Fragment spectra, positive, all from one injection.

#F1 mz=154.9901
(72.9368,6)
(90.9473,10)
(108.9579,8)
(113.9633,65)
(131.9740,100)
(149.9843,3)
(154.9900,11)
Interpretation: Reads as inorganic or metal-containing ion. (p = 0.80). Elutes at 9.1 min.

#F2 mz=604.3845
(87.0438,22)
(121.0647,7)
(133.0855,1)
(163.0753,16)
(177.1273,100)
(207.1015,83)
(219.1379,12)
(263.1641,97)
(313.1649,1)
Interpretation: [M+NH4]+ of C34H50O8, probably Cc1cc(CCC(=O)OCCOCCOCCOC(=O)CCc2cc(C)c(O)c(C(C)(C)C)c2)cc(C(C)(C)C)c1O. (p = 0.85). Elutes at 10.2 min.
Ranked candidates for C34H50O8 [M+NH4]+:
Cc1cc(CCC(=O)OCCOCCOCCOC(=O)CCc2cc(C)c(O)c(C(C)(C)C)c2)cc(C(C)(C)C)c1O, p=85%
something else, p=15%
Peaks:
263.1641 C16H23O3+ from *CCOC(=O)CCc1cc(C)c(O)c(C(C)(C)C)c1
219.1379 C14H19O2+ from *C(=O)CCc1cc(C)c(O)c(C(C)(C)C)c1
207.1015 C12H15O3+
177.1273 C12H17O+ from *Cc1cc(C)c(O)c(C(C)(C)C)c1
163.0753 C10H11O2+
121.0647 C8H9O+
87.0438 C4H7O2+

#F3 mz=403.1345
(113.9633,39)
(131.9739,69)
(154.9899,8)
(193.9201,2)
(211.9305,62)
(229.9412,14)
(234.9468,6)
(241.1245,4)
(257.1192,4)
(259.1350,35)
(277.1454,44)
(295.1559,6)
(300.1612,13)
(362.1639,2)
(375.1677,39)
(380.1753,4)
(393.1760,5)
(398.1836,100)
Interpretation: Likely iron adduct ion: FeC16H31N2O4S+. (p = 0.68). Elutes at 8.9 min.

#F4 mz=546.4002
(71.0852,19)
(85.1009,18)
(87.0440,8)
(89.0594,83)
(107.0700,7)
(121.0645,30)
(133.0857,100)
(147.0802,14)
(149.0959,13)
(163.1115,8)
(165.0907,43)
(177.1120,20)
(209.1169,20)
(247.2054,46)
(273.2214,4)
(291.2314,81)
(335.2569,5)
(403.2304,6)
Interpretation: Tentatively CCCCCCCCCc1ccc(OCCOCCOCCOCCOCCOCCOCCO)cc1 or a related isomer (C29H52O8, [M+NH4]+). Class: Benzene and substituted derivatives. (p = 0.52). Elutes at 9.9 min.
Ranked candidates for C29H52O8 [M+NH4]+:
CCCCCCCCCc1ccc(OCCOCCOCCOCCOCCOCCOCCO)cc1, p=22%
CCCCCCC(C)(C)c1ccc(OCCOCCOCCOCCOCCOCCOCCO)cc1, p=18%
something else, p=60%
Peaks:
403.2304 C20H35O8+
291.2314 C19H31O2+
273.2214 C19H29O+
247.2054 C17H27O+
209.1169 C12H17O3+
165.0907 C10H13O2+
163.1115 C11H15O+
149.0959 C10H13O+
147.0802 C10H11O+
121.0645 C8H9O+
107.0700 C4H11O3+
87.0440 C4H7O2+
85.1009 C6H13+
71.0852 C5H11+

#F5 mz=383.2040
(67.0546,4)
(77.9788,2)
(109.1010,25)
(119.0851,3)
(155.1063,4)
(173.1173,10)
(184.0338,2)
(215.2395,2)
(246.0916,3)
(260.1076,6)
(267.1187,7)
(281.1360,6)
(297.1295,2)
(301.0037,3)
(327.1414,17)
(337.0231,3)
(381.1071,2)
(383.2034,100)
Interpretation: Tentatively Tributyl citrate, CCCCOC(=O)CC(O)(CC(=O)OCCCC)C(=O)OCCCC (C18H32O7, [M+Na]+). (p = 0.67). Elutes at 9.7 min.
Ranked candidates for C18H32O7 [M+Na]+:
Tributyl citrate, CCCCOC(=O)CC(O)(CC(=O)OCCCC)C(=O)OCCCC, p=67%
tris(2-methylpropyl) 2-hydroxypropane-1,2,3-tricarboxylate, CC(C)COC(=O)CC(O)(CC(=O)OCC(C)C)C(=O)OCC(C)C, p=6%
something else, p=27%
Peaks:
383.2034 C18H32NaO7+ precursor
327.1414 C14H24NaO7+ loss of C4H8
297.1295 C13H22NaO6+ loss of C5H10O
281.1360 C13H22NaO5+
267.1187 C12H20NaO5+
173.1173 C9H17O3+
155.1063 C9H15O2+
119.0851 C9H11+
109.1010 C8H13+
67.0546 C5H7+

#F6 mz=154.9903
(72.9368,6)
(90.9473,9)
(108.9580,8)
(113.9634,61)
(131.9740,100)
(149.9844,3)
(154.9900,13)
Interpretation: Reads as inorganic or metal-containing ion. (p = 0.80). Elutes at 9.6 min.

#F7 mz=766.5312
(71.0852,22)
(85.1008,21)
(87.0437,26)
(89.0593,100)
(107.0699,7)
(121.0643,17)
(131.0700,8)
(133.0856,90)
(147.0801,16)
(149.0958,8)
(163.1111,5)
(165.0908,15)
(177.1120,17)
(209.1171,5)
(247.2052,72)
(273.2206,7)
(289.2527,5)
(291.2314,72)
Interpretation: Tentatively CCCCCCCCCc1ccc(OCCOCCOCCOCCOCCOCCOCCOCCOCCOCCOCCOCCO)cc1 or a related isomer (C39H72O13, [M+NH4]+). (p = 0.52). Elutes at 9.8 min.
Ranked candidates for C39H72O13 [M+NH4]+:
CCCCCCCCCc1ccc(OCCOCCOCCOCCOCCOCCOCCOCCOCCOCCOCCOCCO)cc1, p=33%
CCCCCCC(C)(C)c1ccc(OCCOCCOCCOCCOCCOCCOCCOCCOCCOCCOCCOCCO)cc1, p=4%
something else, p=63%
Peaks:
291.2314 C19H31O2+
289.2527 C20H33O+
273.2206 C19H29O+
247.2052 C17H27O+
209.1171 C12H17O3+
177.1120 C8H17O4+
165.0908 C10H13O2+
163.1111 C11H15O+
149.0958 C10H13O+
147.0801 C10H11O+
133.0856 C6H13O3+
131.0700 C6H11O3+
121.0643 C8H9O+
107.0699 C4H11O3+
89.0593 C4H9O2+
87.0437 C4H7O2+
85.1008 C6H13+
71.0852 C5H11+

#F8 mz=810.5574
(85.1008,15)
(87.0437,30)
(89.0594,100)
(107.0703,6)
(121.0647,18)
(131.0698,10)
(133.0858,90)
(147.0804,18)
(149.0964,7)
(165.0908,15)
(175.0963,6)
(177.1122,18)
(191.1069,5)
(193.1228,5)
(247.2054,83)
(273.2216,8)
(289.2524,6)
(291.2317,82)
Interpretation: Tentatively CCCCCCCCCc1ccc(OCCOCCOCCOCCOCCOCCOCCOCCOCCOCCOCCOCCOCCO)cc1 or a related isomer (C41H76O14, [M+NH4]+). Class: Phenol ethers. (p = 0.52). Elutes at 9.8 min.
Ranked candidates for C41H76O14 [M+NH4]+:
CCCCCCCCCc1ccc(OCCOCCOCCOCCOCCOCCOCCOCCOCCOCCOCCOCCOCCO)cc1, p=38%
CCC(C)CCC(CC)c1ccc(OCCOCCOCCOCCOCCOCCOCCOCCOCCOCCOCCOCCOCCO)cc1, p=6%
CCCCCCC(C)(C)c1ccc(OCCOCCOCCOCCOCCOCCOCCOCCOCCOCCOCCOCCOCCO)cc1, p=5%
CCCCCC(C)(CC)c1ccc(OCCOCCOCCOCCOCCOCCOCCOCCOCCOCCOCCOCCOCCO)cc1, p=4%
something else, p=47%
Peaks:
291.2317 C19H31O2+
289.2524 C20H33O+
247.2054 C17H27O+
193.1228 C12H17O2+
191.1069 C12H15O2+
177.1122 C8H17O4+
175.0963 C8H15O4+
165.0908 C10H13O2+
149.0964 C10H13O+
147.0804 C10H11O+
133.0858 C6H13O3+
131.0698 C6H11O3+
121.0647 C8H9O+
107.0703 C4H11O3+
89.0594 C4H9O2+
87.0437 C4H7O2+
85.1008 C6H13+

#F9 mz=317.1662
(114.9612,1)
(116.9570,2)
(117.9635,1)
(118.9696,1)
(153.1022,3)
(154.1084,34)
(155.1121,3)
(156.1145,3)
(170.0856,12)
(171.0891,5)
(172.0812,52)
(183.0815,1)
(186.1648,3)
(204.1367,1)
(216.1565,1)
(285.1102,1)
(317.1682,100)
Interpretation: Not annotated. Elutes at 9.3 min.

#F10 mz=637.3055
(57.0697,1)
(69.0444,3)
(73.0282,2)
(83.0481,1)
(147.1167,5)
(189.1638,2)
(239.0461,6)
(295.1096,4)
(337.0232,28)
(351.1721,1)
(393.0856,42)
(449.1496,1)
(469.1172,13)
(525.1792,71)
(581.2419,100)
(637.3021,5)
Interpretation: Tentatively CC(C)(C)c1ccc(OP2(=O)OCC3(CO2)COP(=O)(Oc2ccc(C(C)(C)C)cc2C(C)(C)C)OC3)c(C(C)(C)C)c1 (C33H50O8P2, [M+H]+). A better scan would help confirm this. (p = 0.60). Elutes at 10.5 min.
Ranked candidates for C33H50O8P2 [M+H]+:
CC(C)(C)c1ccc(OP2(=O)OCC3(CO2)COP(=O)(Oc2ccc(C(C)(C)C)cc2C(C)(C)C)OC3)c(C(C)(C)C)c1, p=60%
something else, p=40%
Peaks:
637.3021 C33H51O8P2+ precursor
581.2419 C29H43O8P2+ loss of C4H8
525.1792 C25H35O8P2+
469.1172 C21H27O8P2+
393.0856 C15H23O8P2+
337.0232 C11H15O8P2+
295.1096 C15H20O4P+
239.0461 C11H12O4P+
147.1167 C11H15+

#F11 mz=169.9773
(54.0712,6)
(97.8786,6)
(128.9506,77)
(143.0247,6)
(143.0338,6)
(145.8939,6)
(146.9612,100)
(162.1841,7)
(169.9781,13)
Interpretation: Reads as inorganic or metal-containing ion. A better scan would help confirm this. (p = 0.78). Elutes at 8.9 min.

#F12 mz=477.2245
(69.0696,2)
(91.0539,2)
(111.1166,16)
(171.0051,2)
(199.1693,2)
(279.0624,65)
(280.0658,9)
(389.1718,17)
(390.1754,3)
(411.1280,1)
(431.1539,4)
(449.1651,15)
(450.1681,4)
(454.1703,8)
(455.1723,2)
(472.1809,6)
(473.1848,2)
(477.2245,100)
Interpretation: C27H34NaO6+; most likely C27H34O6 as [M+Na]+. No structure assigned. A better scan would help confirm this. (p = 0.81). Elutes at 10.4 min.
Ranked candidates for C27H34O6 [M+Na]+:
CC(C)C(=O)OCC(C)(C)C(OC(=O)c1ccccc1C(=O)OCc1ccccc1)C(C)C, p=40%
CCCC(=O)OCC(C)(C)C(OC(=O)c1ccccc1C(=O)OCc1ccccc1)C(C)C, p=5%
CC(C)C(=O)OC(C)(C)CC(C)(C)COC(=O)c1ccccc1C(=O)OCc1ccccc1, p=4%
CCC(OC(=O)c1ccccc1C(=O)OCc1ccccc1)C(C)C(C)(C)OC(=O)C(C)C, p=3%
something else, p=48%
Peaks:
477.2245 C27H34NaO6+ precursor
389.1718 C23H26NaO4+ loss of C4H8O2
279.0624 C15H12NaO4+
111.1166 C8H15+

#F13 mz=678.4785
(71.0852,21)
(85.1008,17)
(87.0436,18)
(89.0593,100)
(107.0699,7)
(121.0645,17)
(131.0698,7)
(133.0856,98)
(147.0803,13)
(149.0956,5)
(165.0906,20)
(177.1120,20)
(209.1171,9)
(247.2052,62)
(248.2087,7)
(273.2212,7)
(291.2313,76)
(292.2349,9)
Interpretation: Tentatively CCCCCCCCCc1ccc(OCCOCCOCCOCCOCCOCCOCCOCCOCCOCCO)cc1 or a related isomer (C35H64O11, [M+NH4]+). (p = 0.52). Elutes at 9.9 min.
Ranked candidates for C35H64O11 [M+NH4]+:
CCCCCCCCCc1ccc(OCCOCCOCCOCCOCCOCCOCCOCCOCCOCCO)cc1, p=18%
CCCCCCC(C)(C)c1ccc(OCCOCCOCCOCCOCCOCCOCCOCCOCCOCCO)cc1, p=14%
CC(C)CC(C)CC(C)c1ccc(OCCOCCOCCOCCOCCOCCOCCOCCOCCOCCO)cc1, p=6%
something else, p=62%
Peaks:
291.2313 C19H31O2+
273.2212 C19H29O+
247.2052 C17H27O+
209.1171 C12H17O3+
177.1120 C8H17O4+
165.0906 C10H13O2+
149.0956 C10H13O+
147.0803 C10H11O+
133.0856 C6H13O3+
131.0698 C6H11O3+
121.0645 C8H9O+
107.0699 C4H11O3+
89.0593 C4H9O2+
87.0436 C4H7O2+
85.1008 C6H13+
71.0852 C5H11+

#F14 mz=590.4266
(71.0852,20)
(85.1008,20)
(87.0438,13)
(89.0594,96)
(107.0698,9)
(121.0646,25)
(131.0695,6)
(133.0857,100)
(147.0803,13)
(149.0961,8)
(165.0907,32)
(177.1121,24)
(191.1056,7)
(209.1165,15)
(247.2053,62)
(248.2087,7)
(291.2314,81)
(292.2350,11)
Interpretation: Tentatively CCCCCCCCCc1ccc(OCCOCCOCCOCCOCCOCCOCCOCCO)cc1 or a related isomer (C31H56O9, [M+NH4]+). (p = 0.52). Elutes at 9.9 min.
Ranked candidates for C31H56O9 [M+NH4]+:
CCCCCCCCCc1ccc(OCCOCCOCCOCCOCCOCCOCCOCCO)cc1, p=30%
CCCCCCC(C)(C)c1ccc(OCCOCCOCCOCCOCCOCCOCCOCCO)cc1, p=20%
something else, p=50%
Peaks:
291.2314 C19H31O2+
247.2053 C17H27O+
209.1165 C12H17O3+
191.1056 C12H15O2+
165.0907 C10H13O2+
149.0961 C10H13O+
147.0803 C10H11O+
131.0695 C6H11O3+
121.0646 C8H9O+
107.0698 C4H11O3+
87.0438 C4H7O2+
85.1008 C6H13+
71.0852 C5H11+

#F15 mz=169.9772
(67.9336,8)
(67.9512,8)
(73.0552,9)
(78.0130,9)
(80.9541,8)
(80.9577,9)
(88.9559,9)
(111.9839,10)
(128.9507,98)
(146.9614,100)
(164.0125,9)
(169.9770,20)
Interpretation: Reads as inorganic or metal-containing ion. A better scan would help confirm this. (p = 0.78). Elutes at 9.6 min.

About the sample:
Mass spectrometer: LTQ Orbitrap Elite
Study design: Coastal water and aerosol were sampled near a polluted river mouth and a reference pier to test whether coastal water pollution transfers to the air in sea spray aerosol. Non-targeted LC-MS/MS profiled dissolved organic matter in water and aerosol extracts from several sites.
Sample: method: LC-MS/MS positive mode, LTQ Orbitrap Elite; run type: blank
Study: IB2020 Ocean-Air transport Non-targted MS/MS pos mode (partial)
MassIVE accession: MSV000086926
